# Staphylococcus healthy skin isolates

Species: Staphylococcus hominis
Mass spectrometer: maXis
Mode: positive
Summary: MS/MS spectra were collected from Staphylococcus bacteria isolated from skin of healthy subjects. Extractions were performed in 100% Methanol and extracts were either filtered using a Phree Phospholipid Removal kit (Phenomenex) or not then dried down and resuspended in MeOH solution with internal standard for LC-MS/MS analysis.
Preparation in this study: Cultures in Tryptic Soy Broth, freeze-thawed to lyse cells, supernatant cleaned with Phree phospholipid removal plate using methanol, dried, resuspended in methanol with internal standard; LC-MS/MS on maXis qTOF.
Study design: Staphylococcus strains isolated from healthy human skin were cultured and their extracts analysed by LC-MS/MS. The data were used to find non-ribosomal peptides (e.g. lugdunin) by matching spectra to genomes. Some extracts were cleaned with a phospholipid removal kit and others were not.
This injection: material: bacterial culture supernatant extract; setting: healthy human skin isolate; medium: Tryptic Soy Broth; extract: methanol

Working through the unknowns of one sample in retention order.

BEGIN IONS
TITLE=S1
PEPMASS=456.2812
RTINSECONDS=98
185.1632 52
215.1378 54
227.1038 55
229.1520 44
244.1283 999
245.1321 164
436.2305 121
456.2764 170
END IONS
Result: Likely formula C21H37N5O6 ([M+H]+, ion C21H38N5O6+).
Peaks: 456.2764: C21H38N5O6+ (precursor); 244.1283: C10H18N3O4+; 229.1520: C11H21N2O3+; 215.1378: C10H19N2O3+
Ranked candidates for C21H37N5O6 [M+H]+: CCC(C)C(N)C(=O)NC(C(=O)N1CCCC1C(=O)NC(CCC(N)=O)C(=O)O)C(C)C (in silico): 0.06; CC(C)CC(N)C(=O)NC(C(=O)N1CCCC1C(=O)NC(CCC(N)=O)C(=O)O)C(C)C (in silico): 0.04; not listed: 0.90

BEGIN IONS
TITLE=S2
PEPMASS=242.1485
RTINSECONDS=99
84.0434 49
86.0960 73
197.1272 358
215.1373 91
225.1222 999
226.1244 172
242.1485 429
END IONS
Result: [M+H]+ of C11H19N3O3; a weak lead is CC(C)CC1NC(=O)C(CCC(N)=O)NC1=O or something close to it. Class: Carboxylic acids and derivatives.
Peaks: 242.1485: C11H20N3O3+ (precursor); 225.1222: C11H17N2O3+ loss of NH3; 215.1373: C10H19N2O3+ loss of HCN; 197.1272: C10H17N2O2+ loss of CH3NO; 86.0960: C5H12N+; 84.0434: C4H6NO+
Ranked candidates for C11H19N3O3 [M+H]+: CC(C)CC1NC(=O)C(CCC(N)=O)NC1=O: 0.70; not listed: 0.30

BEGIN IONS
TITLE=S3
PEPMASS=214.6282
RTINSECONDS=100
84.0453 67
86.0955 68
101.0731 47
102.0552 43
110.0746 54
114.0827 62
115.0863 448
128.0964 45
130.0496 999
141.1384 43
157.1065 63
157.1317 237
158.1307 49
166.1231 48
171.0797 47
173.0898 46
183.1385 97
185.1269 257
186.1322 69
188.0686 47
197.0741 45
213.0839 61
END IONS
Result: Unknown.

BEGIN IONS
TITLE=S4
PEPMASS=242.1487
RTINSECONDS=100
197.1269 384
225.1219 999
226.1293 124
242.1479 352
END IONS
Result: [M+H]+ of C11H19N3O3; probably CC(C)CC1NC(=O)C(CCC(N)=O)NC1=O or a near isomer. Class: Carboxylic acids and derivatives.
Peaks: 242.1479: C11H20N3O3+ (precursor); 225.1219: C11H17N2O3+ loss of NH3; 197.1269: C10H17N2O2+ loss of CH3NO
Ranked candidates for C11H19N3O3 [M+H]+: CC(C)CC1NC(=O)C(CCC(N)=O)NC1=O: 0.71; not listed: 0.29

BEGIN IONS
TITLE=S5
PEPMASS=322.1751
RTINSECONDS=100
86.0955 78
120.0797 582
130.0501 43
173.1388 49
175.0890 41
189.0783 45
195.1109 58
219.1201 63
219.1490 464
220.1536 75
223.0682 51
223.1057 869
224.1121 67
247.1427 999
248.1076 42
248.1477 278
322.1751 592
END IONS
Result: [M+H]+ of C16H23N3O4; probably Val-Phe-Gly, CC(C)C(N)C(=O)NC(Cc1ccccc1)C(=O)NCC(=O)O or a near isomer. Class: Polypeptides.
Peaks: 322.1751: C16H24N3O4+ (precursor); 247.1427: C14H19N2O2+ loss of C2H5NO2; 223.1057: C11H15N2O3+ loss of C5H9NO; 219.1490: C13H19N2O+; 195.1109: C10H15N2O2+; 130.0501: C5H8NO3+; 120.0797: C8H10N+; 86.0955: C5H12N+
Ranked candidates for C16H23N3O4 [M+H]+: Val-Phe-Gly, CC(C)C(N)C(=O)NC(Cc1ccccc1)C(=O)NCC(=O)O: 0.75; not listed: 0.25

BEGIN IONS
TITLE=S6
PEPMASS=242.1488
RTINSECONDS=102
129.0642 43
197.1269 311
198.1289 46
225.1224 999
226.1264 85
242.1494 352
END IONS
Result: [M+H]+ of C11H19N3O3; probably CC(C)CC1NC(=O)C(CCC(N)=O)NC1=O or a near isomer. Class: Carboxylic acids and derivatives.
Peaks: 242.1494: C11H20N3O3+ (precursor); 225.1224: C11H17N2O3+ loss of NH3; 197.1269: C10H17N2O2+ loss of CH3NO; 129.0642: C5H9N2O2+
Ranked candidates for C11H19N3O3 [M+H]+: CC(C)CC1NC(=O)C(CCC(N)=O)NC1=O: 0.72; not listed: 0.28

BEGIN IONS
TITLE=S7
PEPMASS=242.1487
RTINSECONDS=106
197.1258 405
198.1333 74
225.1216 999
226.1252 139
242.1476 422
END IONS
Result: Likely formula C11H19N3O3 ([M+H]+, ion C11H20N3O3+). This scan alone may not settle the call.
Peaks: 242.1476: C11H20N3O3+ (precursor); 225.1216: C11H17N2O3+ loss of NH3

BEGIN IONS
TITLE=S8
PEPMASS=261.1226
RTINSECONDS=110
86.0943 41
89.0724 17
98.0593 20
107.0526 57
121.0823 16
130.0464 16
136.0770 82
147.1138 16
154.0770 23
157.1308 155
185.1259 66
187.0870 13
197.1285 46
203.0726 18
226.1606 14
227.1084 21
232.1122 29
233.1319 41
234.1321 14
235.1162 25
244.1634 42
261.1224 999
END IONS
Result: Tentative composition C14H17N2O3+. Possibly formed in the source.

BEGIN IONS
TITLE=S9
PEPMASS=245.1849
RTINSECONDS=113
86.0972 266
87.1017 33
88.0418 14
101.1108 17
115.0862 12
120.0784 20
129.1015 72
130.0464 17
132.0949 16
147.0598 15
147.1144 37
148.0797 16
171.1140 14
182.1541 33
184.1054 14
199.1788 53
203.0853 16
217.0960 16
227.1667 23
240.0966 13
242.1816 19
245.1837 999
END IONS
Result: Likely formula C12H24N2O3 ([M+H]+, ion C12H25N2O3+). Class: Carboxylic acids and derivatives.
Peaks: 245.1837: C12H25N2O3+ (precursor); 199.1788: C11H23N2O+ loss of CH2O2; 182.1541: C11H20NO+ loss of CH5NO2; 171.1140: C8H15N2O2+ loss of C4H10O; 147.1144: C6H15N2O2+ loss of C6H10O; 129.1015: C6H13N2O+; 115.0862: C5H11N2O+; 86.0972: C5H12N+
Ranked candidates for C12H24N2O3 [M+H]+: Leucylleucine, CC(C)CC(N)C(=O)NC(CC(C)C)C(=O)O: 0.11; H-Leu-Ile-OH, CCC(C)C(NC(=O)C(N)CC(C)C)C(=O)O: 0.05; not listed: 0.84

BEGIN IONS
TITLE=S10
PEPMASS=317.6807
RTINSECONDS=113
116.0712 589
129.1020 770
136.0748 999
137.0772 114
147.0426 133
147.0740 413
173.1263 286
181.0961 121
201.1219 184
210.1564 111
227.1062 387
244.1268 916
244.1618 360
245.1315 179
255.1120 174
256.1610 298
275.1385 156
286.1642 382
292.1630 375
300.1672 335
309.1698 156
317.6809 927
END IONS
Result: Fragments with one fitting formula: 116.0712 C5H10NO2+.

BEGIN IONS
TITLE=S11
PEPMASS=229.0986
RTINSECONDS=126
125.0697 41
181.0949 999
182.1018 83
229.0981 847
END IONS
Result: [M+H]+ of C10H16N2O2S; a weak lead is cyclo(methionylpropyl), CSCCC1NC(=O)C2CCCN2C1=O or something close to it. Class: Carboxylic acids and derivatives.
Peaks: 229.0981: C10H17N2O2S+ (precursor); 181.0949: C9H13N2O2+ loss of CH4S; 125.0697: C6H9N2O+
Ranked candidates for C10H16N2O2S [M+H]+: cyclo(methionylpropyl), CSCCC1NC(=O)C2CCCN2C1=O: 0.61; not listed: 0.39

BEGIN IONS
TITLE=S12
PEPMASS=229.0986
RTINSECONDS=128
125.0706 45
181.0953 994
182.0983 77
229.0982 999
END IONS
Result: [M+H]+ of C10H16N2O2S; a weak lead is cyclo(methionylpropyl), CSCCC1NC(=O)C2CCCN2C1=O or something close to it. Class: Carboxylic acids and derivatives.
Peaks: 229.0982: C10H17N2O2S+ (precursor); 181.0953: C9H13N2O2+ loss of CH4S; 125.0706: C6H9N2O+
Ranked candidates for C10H16N2O2S [M+H]+: cyclo(methionylpropyl), CSCCC1NC(=O)C2CCCN2C1=O: 0.62; not listed: 0.38

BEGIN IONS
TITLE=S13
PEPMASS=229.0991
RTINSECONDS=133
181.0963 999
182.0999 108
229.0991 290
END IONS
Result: [M+H]+ of C10H16N2O2S; a weak lead is cyclo(methionylpropyl), CSCCC1NC(=O)C2CCCN2C1=O or something close to it.
Peaks: 229.0991: C10H17N2O2S+ (precursor); 181.0963: C9H13N2O2+ loss of CH4S
Ranked candidates for C10H16N2O2S [M+H]+: cyclo(methionylpropyl), CSCCC1NC(=O)C2CCCN2C1=O: 0.58; not listed: 0.42

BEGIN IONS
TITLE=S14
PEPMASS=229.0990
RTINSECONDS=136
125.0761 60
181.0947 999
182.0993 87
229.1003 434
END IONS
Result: Likely formula C10H16N2O2S ([M+H]+, ion C10H17N2O2S+). This scan alone may not settle the call.
Peaks: 229.1003: C10H17N2O2S+ (precursor); 181.0947: C9H13N2O2+ loss of CH4S
Ranked candidates for C10H16N2O2S [M+H]+: cyclo(methionylpropyl), CSCCC1NC(=O)C2CCCN2C1=O: 0.26; not listed: 0.74

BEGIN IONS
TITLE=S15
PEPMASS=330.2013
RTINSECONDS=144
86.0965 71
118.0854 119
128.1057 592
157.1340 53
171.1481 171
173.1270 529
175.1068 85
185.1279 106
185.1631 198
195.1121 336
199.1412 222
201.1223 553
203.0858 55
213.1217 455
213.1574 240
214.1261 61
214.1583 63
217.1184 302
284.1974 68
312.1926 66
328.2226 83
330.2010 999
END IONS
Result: Tentative composition C15H28N3O5+.
Peaks: 330.2010: C15H28N3O5+ (precursor); 312.1926: C15H26N3O4+ loss of H2O; 284.1974: C14H26N3O3+ loss of CH2O2; 217.1184: C9H17N2O4+; 213.1574: C11H21N2O2+; 213.1217: C10H17N2O3+; 201.1223: C9H17N2O3+; 195.1121: C10H15N2O2+; 185.1631: C10H21N2O+; 185.1279: C9H17N2O2+; 175.1068: C7H15N2O3+; 173.1270: C8H17N2O2+; 171.1481: C9H19N2O+; 157.1340: C8H17N2O+; 128.1057: C7H14NO+; 118.0854: C5H12NO2+; 86.0965: C5H12N+

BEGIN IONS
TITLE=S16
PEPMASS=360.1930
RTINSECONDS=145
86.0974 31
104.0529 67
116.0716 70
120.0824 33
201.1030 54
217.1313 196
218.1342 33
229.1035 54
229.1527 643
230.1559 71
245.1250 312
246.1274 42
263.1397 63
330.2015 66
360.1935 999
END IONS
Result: Likely formula C16H29N3O4S ([M+H]+, ion C16H30N3O4S+).
Peaks: 360.1935: C16H30N3O4S+ (precursor); 229.1527: C11H21N2O3+; 229.1035: C15H17S+; 217.1313: C13H17N2O+; 201.1030: C9H17N2OS+; 116.0716: C5H10NO2+; 104.0529: C4H10NS+; 86.0974: C5H12N+
Ranked candidates for C16H29N3O4S [M+H]+: Met-Pro-Ile, CCC(C)C(NC(=O)C1CCCN1C(=O)C(N)CCSC)C(=O)O: 0.26; Met-Pro-Leu, CSCCC(N)C(=O)N1CCCC1C(=O)NC(CC(C)C)C(=O)O: 0.21; not listed: 0.53

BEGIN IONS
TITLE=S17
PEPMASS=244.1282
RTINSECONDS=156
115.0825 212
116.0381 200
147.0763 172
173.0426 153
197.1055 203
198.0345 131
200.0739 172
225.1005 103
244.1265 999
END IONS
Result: Tentative composition C10H18N3O4+. This scan alone may not settle the call.

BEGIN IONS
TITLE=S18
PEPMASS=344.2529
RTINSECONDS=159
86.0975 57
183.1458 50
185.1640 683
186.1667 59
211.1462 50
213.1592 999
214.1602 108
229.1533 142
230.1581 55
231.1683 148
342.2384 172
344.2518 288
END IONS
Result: [M+H]+ of C17H33N3O4; a weak lead is Ile-Val-Leu, CCC(C)C(N)C(=O)NC(C(=O)NC(CC(C)C)C(=O)O)C(C)C or something close to it. Class: Polypeptides.
Peaks: 344.2518: C17H34N3O4+ (precursor); 231.1683: C11H23N2O3+; 229.1533: C11H21N2O3+; 213.1592: C11H21N2O2+; 185.1640: C10H21N2O+; 86.0975: C5H12N+

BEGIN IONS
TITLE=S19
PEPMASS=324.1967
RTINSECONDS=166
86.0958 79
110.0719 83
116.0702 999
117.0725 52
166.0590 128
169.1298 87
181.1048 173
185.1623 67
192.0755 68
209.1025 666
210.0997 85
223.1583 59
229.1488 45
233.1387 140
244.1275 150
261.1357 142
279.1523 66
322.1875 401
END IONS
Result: Fragments with one fitting formula: 116.0702 C5H10NO2+, 86.0958 C5H12N+.

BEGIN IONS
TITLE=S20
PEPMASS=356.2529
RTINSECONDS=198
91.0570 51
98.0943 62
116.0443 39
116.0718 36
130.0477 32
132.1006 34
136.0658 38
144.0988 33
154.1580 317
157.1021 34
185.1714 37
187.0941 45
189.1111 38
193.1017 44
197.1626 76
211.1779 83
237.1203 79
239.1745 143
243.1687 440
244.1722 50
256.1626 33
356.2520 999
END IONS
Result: Likely formula C18H33N3O4 ([M+H]+, ion C18H34N3O4+). Class: Carboxylic acids and derivatives. This scan alone may not settle the call.
Peaks: 356.2520: C18H34N3O4+ (precursor); 256.1626: C12H22N3O3+; 243.1687: C12H23N2O3+; 239.1745: C13H23N2O2+; 211.1779: C12H23N2O+; 197.1626: C11H21N2O+; 193.1017: C15H13+; 189.1111: C9H17O4+; 157.1021: C12H13+; 154.1580: C10H20N+; 132.1006: C6H14NO2+; 116.0718: C5H10NO2+; 116.0443: C3H6N3O2+

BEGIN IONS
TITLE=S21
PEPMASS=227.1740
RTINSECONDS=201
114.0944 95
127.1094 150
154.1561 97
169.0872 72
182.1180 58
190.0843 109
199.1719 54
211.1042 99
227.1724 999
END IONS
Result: Tentative composition C12H23N2O2+. This scan alone may not settle the call.

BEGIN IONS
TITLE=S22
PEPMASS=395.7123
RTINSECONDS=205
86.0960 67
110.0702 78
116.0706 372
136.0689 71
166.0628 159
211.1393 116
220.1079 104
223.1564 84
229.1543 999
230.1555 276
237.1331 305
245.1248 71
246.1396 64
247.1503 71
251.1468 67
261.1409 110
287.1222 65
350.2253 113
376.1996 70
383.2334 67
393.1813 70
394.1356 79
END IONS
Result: Fragments with one fitting formula: 116.0706 C5H10NO2+, 86.0960 C5H12N+.
